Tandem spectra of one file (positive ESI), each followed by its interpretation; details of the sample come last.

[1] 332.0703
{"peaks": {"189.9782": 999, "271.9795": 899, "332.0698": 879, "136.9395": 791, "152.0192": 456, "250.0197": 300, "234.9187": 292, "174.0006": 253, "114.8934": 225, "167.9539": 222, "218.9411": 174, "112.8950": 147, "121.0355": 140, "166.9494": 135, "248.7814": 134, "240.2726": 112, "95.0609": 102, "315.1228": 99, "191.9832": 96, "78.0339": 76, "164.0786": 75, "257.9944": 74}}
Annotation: Likely inorganic or metal-containing ion. (p = 0.80). Observed at 0.4 min.

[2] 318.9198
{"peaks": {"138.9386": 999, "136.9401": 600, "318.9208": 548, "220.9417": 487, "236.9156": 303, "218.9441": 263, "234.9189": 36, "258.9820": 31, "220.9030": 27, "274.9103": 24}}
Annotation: Likely inorganic or metal-containing ion. (p = 0.80). Observed at 0.4 min.

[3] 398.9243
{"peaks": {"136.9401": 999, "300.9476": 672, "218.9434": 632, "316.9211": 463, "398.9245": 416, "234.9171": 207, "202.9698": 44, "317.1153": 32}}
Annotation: Likely inorganic or metal-containing ion. (p = 0.80). Observed at 0.4 min.

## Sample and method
Study design: Plasma from bariatric weight loss clinic patients with different glycemic status (normoglycemic, pre-diabetic, diabetic) and with or without neuropathy was profiled by untargeted metabolomics. The design allows comparing glycemic groups and neuropathy status.
Sample: method: reversed-phase LC-MS positive mode QTOF; run type: pooled QC
Data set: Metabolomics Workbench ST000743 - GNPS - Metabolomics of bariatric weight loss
Keywords: Metabolomics Workbench, ST000743, MS analysis
Repository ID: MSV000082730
